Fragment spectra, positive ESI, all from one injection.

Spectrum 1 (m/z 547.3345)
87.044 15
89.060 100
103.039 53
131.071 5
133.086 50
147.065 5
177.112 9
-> Likely dodecaethylene glycol, OCCOCCOCCOCCOCCOCCOCCOCCOCCOCCOCCOCCO (C24H50O13, [M+H]+). Eluted at 2.7 min.
Possible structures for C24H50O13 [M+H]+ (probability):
  dodecaethylene glycol, OCCOCCOCCOCCOCCOCCOCCOCCOCCOCCOCCOCCO, p=0.81
  other, p=0.19
Annotated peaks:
  177.112 = C8H17O4+ (piece *CCOCCOCCOCCO)
  147.065 = C6H11O4+
  133.086 = C6H13O3+ (piece *CCOCCOCCO)
  131.071 = C6H11O3+
  103.039 = C4H7O3+
  89.060 = C4H9O2+ (piece *CCOCCO)
  87.044 = C4H7O2+

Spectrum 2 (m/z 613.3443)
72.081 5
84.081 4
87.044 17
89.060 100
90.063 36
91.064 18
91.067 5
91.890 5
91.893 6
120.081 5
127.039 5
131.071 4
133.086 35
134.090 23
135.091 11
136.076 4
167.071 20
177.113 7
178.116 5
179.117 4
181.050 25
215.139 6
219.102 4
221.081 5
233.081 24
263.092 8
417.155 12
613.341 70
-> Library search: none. No formula scored well. Small ions: 167.071 C9H11O3+, 133.086 C6H13O3+, 127.039 C6H7O3+, 120.081 C8H10N+, 89.060 C4H9O2+, 87.044 C4H7O2+. Commonly read as 133.086 (polyethylene glycol unit), 89.060 (polyethylene glycol unit), though other structures fit. Eluted at 2.8 min.

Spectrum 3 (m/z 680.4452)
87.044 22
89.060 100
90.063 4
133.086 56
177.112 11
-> Ion C30H66NO15+, likely [M+NH4]+ of C30H62O15; structure open. Likely class: Organooxygen compounds. Eluted at 2.9 min.
Possible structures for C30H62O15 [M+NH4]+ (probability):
  CCOCCOCCOCCOCCOCCOCCOCCOCCOCCOCCOCCOCCOCCOCCO, p=0.43
  OCCOCCOCCOCCOCCOCCOCCCCOCCOCCOCCOCCOCCOCCOCCO, p=0.17
  other, p=0.40
Annotated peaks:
  177.112 = C8H17O4+
  133.086 = C6H13O3+
  89.060 = C4H9O2+
  87.044 = C4H7O2+

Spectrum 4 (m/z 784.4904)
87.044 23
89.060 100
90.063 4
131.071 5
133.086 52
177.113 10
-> Likely HO-PEG17-OH, OCCOCCOCCOCCOCCOCCOCCOCCOCCOCCOCCOCCOCCOCCOCCOCCOCCO (C34H70O18, [M+NH4]+). Likely class: Organooxygen compounds. Eluted at 3.0 min.
Possible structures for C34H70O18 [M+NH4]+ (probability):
  HO-PEG17-OH, OCCOCCOCCOCCOCCOCCOCCOCCOCCOCCOCCOCCOCCOCCOCCOCCOCCO, p=0.87
  other, p=0.13
Annotated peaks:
  177.113 = C8H17O4+ (piece *CCOCCOCCOCCO)
  133.086 = C6H13O3+ (piece *CCOCCOCCO)
  131.071 = C6H11O3+
  89.060 = C4H9O2+ (piece *CCOCCO)
  87.044 = C4H7O2+

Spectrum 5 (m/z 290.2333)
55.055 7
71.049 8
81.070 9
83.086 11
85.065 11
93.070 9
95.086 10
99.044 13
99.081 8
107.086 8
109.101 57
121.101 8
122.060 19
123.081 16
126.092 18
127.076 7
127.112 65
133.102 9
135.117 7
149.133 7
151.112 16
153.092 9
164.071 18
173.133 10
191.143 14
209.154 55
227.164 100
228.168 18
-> Ion C15H32NO4+, likely [M+NH4]+ of C15H28O4; structure open. Eluted at 2.9 min.
Annotated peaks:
  227.164 = C13H23O3+ (C2H9NO lost)
  209.154 = C13H21O2+ (C2H11NO2 lost)
  191.143 = C13H19O+ (C2H13NO3 lost)
  173.133 = C13H17+ (C2H15NO4 lost)
  153.092 = C9H13O2+ (C6H19NO2 lost)
  151.112 = C10H15O+ (C5H17NO3 lost)
  149.133 = C11H17+ (C4H15NO4 lost)
  135.117 = C10H15+ (C5H17NO4 lost)
  133.102 = C10H13+ (C5H19NO4 lost)
  127.112 = C8H15O+ (C7H17NO3 lost)
  127.076 = C7H11O2+ (C8H21NO2 lost)
  123.081 = C8H11O+ (C7H21NO3 lost)
  121.101 = C9H13+ (C6H19NO4 lost)
  109.101 = C8H13+ (C7H19NO4 lost)
  107.086 = C8H11+ (C7H21NO4 lost)
  99.081 = C6H11O+ (C9H21NO3 lost)
  99.044 = C5H7O2+ (C10H25NO2 lost)
  95.086 = C7H11+ (C8H21NO4 lost)
  93.070 = C7H9+ (C8H23NO4 lost)
  85.065 = C5H9O+
  83.086 = C6H11+
  81.070 = C6H9+
  71.049 = C4H7O+
  55.055 = C4H7+

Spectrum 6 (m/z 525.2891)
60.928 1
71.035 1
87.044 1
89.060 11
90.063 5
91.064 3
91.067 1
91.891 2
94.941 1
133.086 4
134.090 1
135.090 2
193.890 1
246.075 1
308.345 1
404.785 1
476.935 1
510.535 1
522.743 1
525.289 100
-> Ion formula probably C22H46NaO12+. Eluted at 2.7 min.

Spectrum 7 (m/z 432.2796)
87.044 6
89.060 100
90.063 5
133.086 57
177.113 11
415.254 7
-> Likely Nonaethylene glycol, OCCOCCOCCOCCOCCOCCOCCOCCOCCO (C18H38O10, [M+NH4]+). Eluted at 2.8 min.
Possible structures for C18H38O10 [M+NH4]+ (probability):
  Nonaethylene glycol, OCCOCCOCCOCCOCCOCCOCCOCCOCCO, p=0.87
  other, p=0.13
Annotated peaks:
  415.254 = C18H39O10+ (NH3 lost)
  177.113 = C8H17O4+ (piece *CCOCCOCCOCCO)
  133.086 = C6H13O3+ (piece *CCOCCOCCO)
  89.060 = C4H9O2+ (piece *CCOCCO)
  87.044 = C4H7O2+

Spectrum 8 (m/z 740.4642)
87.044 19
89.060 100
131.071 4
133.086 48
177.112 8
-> Likely HO-PEG16-OH, OCCOCCOCCOCCOCCOCCOCCOCCOCCOCCOCCOCCOCCOCCOCCOCCO (C32H66O17, [M+NH4]+). Likely class: Organooxygen compounds. Eluted at 2.9 min.
Possible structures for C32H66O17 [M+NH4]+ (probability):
  HO-PEG16-OH, OCCOCCOCCOCCOCCOCCOCCOCCOCCOCCOCCOCCOCCOCCOCCOCCO, p=0.84
  other, p=0.16
Annotated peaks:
  177.112 = C8H17O4+ (piece *CCOCCOCCOCCO)
  133.086 = C6H13O3+ (piece *CCOCCOCCO)
  131.071 = C6H11O3+
  89.060 = C4H9O2+ (piece *CCOCCO)
  87.044 = C4H7O2+

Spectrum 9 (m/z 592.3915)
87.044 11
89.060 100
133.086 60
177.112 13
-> Ion C26H58NO13+, likely [M+NH4]+ of C26H54O13; structure open. Eluted at 2.7 min.
Possible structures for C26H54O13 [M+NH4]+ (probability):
  CCOCCOCCOCCOCCOCCOCCOCCOCCOCCOCCOCCOCCO, p=0.43
  OCCOCCOCCOCCOCCOCCCCOCCOCCOCCOCCOCCOCCO, p=0.05
  other, p=0.52
Annotated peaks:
  177.112 = C8H17O4+
  133.086 = C6H13O3+
  89.060 = C4H9O2+
  87.044 = C4H7O2+

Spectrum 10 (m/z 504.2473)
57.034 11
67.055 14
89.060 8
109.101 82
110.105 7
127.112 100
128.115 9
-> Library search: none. Tentative formulas, best first: C27H35N3NaO5+, score 0.14. Small ions: 127.112 C8H15O+, 109.101 C8H13+, 89.060 C4H9O2+, 67.055 C5H7+, 57.034 C3H5O+. Eluted at 2.9 min.

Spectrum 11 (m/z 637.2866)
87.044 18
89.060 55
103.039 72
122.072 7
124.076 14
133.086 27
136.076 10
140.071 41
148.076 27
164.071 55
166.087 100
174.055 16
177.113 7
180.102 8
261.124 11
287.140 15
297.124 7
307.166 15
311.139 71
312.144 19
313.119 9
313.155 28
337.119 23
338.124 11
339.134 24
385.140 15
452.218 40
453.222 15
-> Ion formula probably C32H45O13+. The call may need more than this one scan. Some main peaks are unassigned, so the spectrum may be mixed. Eluted at 2.9 min.

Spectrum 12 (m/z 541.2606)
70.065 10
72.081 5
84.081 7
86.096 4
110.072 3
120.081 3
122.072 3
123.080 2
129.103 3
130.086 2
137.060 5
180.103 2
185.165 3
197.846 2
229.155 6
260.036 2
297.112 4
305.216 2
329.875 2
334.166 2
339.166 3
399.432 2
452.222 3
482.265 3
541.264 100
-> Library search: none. No formula scored well. Small ions: 130.086 C6H12NO2+, 129.103 C6H13N2O+, 122.072 C6H8N3+, 120.081 C8H10N+, 110.072 C5H8N3+, 86.096 C5H12N+, 84.081 C5H10N+, 72.081 C4H10N+, 70.065 C4H8N+. Commonly read as 120.081 (phenylalanine immonium), 110.072 (histidine immonium), 86.096 (leucine or isoleucine immonium), though other structures fit. Eluted at 2.7 min.

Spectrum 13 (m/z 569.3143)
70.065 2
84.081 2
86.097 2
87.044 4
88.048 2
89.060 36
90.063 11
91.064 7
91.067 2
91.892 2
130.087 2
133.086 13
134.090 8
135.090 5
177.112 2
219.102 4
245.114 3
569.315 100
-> Likely dodecaethylene glycol, OCCOCCOCCOCCOCCOCCOCCOCCOCCOCCOCCOCCO (C24H50O13, [M+Na]+). Likely class: Organooxygen compounds. Another ion of the same compound would help confirm this. Eluted at 2.7 min.
Annotated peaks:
  569.315 = C24H50NaO13+ (precursor)
  219.102 = C13H15O3+
  177.112 = C8H17O4+ (piece *CCOCCOCCOCCO)
  133.086 = C6H13O3+ (piece *CCOCCOCCO)
  89.060 = C4H9O2+ (piece *CCOCCO)
  87.044 = C4H7O2+

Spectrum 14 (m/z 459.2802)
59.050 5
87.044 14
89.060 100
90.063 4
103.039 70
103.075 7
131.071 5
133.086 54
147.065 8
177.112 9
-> Likely decaethylene glycol, OCCOCCOCCOCCOCCOCCOCCOCCOCCOCCO (C20H42O11, [M+H]+). Likely class: Organooxygen compounds. Eluted at 2.6 min.
Possible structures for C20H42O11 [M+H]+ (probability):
  decaethylene glycol, OCCOCCOCCOCCOCCOCCOCCOCCOCCOCCO, p=0.79
  other, p=0.21
Annotated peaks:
  177.112 = C8H17O4+ (piece *CCOCCOCCOCCO)
  147.065 = C6H11O4+
  133.086 = C6H13O3+ (piece *CCOCCOCCO)
  131.071 = C6H11O3+
  103.075 = C5H11O2+
  103.039 = C4H7O3+
  89.060 = C4H9O2+ (piece *CCOCCO)
  87.044 = C4H7O2+
  59.050 = C3H7O+

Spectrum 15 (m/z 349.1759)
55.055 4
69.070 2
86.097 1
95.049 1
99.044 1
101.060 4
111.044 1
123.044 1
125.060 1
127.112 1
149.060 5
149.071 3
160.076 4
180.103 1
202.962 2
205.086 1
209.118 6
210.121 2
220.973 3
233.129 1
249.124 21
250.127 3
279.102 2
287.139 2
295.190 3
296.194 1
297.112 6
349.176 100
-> Ion formula probably C18H25N2O5+. Eluted at 2.6 min.
Annotated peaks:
  349.176 = C18H25N2O5+ (precursor)
  287.139 = C16H19N2O3+ (C2H6O2 lost)
  249.124 = C13H17N2O3+ (C5H8O2 lost)
  233.129 = C13H17N2O2+ (C5H8O3 lost)
  209.118 = C12H17O3+ (C6H8N2O2 lost)
  205.086 = C12H13O3+ (C6H12N2O2 lost)
  180.103 = C10H14NO2+ (C8H11NO3 lost)
  160.076 = C10H10NO+ (C8H15NO4 lost)
  149.071 = C8H9N2O+
  149.060 = C9H9O2+
  127.112 = C8H15O+
  125.060 = C7H9O2+
  123.044 = C7H7O2+
  111.044 = C6H7O2+
  101.060 = C5H9O2+
  99.044 = C5H7O2+
  95.049 = C6H7O+
  86.097 = C5H12N+
  69.070 = C5H9+
  55.055 = C4H7+

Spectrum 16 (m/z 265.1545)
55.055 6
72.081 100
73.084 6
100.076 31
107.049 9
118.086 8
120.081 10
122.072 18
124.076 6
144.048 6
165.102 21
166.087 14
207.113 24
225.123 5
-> [M+H]+ of C14H20N2O3; a weak lead is Valylphenylalanine, CC(C)C(N)C(=O)NC(Cc1ccccc1)C(=O)O or something close to it. Likely class: Carboxylic acids and derivatives. Eluted at 2.7 min.
Possible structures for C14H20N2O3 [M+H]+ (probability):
  Valylphenylalanine, CC(C)C(N)C(=O)NC(Cc1ccccc1)C(=O)O, p=0.10
  other, p=0.90
Annotated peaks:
  225.123 = C11H17N2O3+ (C3H4 lost)
  207.113 = C11H15N2O2+ (C3H6O lost)
  166.087 = C9H12NO2+ (C5H9NO lost)
  165.102 = C9H13N2O+ (C5H8O2 lost)
  124.076 = C7H10NO+ (C7H11NO2 lost)
  120.081 = C8H10N+ (C6H11NO3 lost)
  118.086 = C5H12NO2+ (C9H9NO lost)
  107.049 = C7H7O+ (C7H14N2O2 lost)
  100.076 = C5H10NO+ (C9H11NO2 lost)
  72.081 = C4H10N+ (C10H11NO3 lost)
  55.055 = C4H7+

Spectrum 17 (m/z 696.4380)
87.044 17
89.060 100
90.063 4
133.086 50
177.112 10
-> Likely HO-PEG15-OH, OCCOCCOCCOCCOCCOCCOCCOCCOCCOCCOCCOCCOCCOCCOCCO (C30H62O16, [M+NH4]+). Likely class: Organooxygen compounds. Eluted at 2.9 min.
Possible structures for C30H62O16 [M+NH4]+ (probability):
  HO-PEG15-OH, OCCOCCOCCOCCOCCOCCOCCOCCOCCOCCOCCOCCOCCOCCOCCO, p=0.89
  other, p=0.11
Annotated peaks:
  177.112 = C8H17O4+ (piece *CCOCCOCCOCCO)
  133.086 = C6H13O3+ (piece *CCOCCOCCO)
  89.060 = C4H9O2+ (piece *CCOCCO)
  87.044 = C4H7O2+

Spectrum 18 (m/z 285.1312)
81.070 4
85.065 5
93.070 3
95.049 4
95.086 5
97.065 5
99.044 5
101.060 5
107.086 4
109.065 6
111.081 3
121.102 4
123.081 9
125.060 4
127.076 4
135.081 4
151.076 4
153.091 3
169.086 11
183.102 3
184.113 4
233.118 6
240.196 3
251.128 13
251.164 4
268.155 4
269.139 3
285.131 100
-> Composition C12H22NaO6+; not identified further. Another ion of the same compound would help confirm this. Eluted at 3.0 min.
Annotated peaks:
  285.131 = C12H22NaO6+ (precursor)
  183.102 = C10H15O3+ (C2H7NaO3 lost)
  169.086 = C9H13O3+ (C3H9NaO3 lost)
  153.091 = C9H13O2+ (C3H9NaO4 lost)
  151.076 = C9H11O2+ (C3H11NaO4 lost)
  135.081 = C9H11O+ (C3H11NaO5 lost)
  127.076 = C7H11O2+ (C5H11NaO4 lost)
  125.060 = C7H9O2+ (C5H13NaO4 lost)
  123.081 = C8H11O+ (C4H11NaO5 lost)
  121.102 = C9H13+ (C3H9NaO6 lost)
  111.081 = C7H11O+ (C5H11NaO5 lost)
  109.065 = C7H9O+ (C5H13NaO5 lost)
  107.086 = C8H11+ (C4H11NaO6 lost)
  101.060 = C5H9O2+ (C7H13NaO4 lost)
  99.044 = C5H7O2+ (C7H15NaO4 lost)
  97.065 = C6H9O+ (C6H13NaO5 lost)
  95.086 = C7H11+ (C5H11NaO6 lost)
  95.049 = C6H7O+ (C6H15NaO5 lost)
  93.070 = C7H9+ (C5H13NaO6 lost)
  85.065 = C5H9O+
  81.070 = C6H9+

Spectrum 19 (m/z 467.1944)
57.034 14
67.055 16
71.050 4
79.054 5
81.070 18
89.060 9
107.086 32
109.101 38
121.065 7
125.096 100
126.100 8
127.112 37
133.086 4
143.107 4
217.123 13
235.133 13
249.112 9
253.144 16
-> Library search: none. Tentative formulas, best first: C27H28N2NaO4+, score 0.09. Small ions: 127.112 C8H15O+, 125.096 C8H13O+, 121.065 C8H9O+, 109.101 C8H13+, 107.086 C8H11+, 89.060 C4H9O2+, 81.070 C6H9+, 67.055 C5H7+, 57.034 C3H5O+. Eluted at 2.8 min.

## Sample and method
Source: Homo sapiens
Acquired on: Q Exactive
Study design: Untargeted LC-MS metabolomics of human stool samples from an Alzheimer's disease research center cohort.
Sample: material: stool
Data set: U19 Stanford ADRC Samples
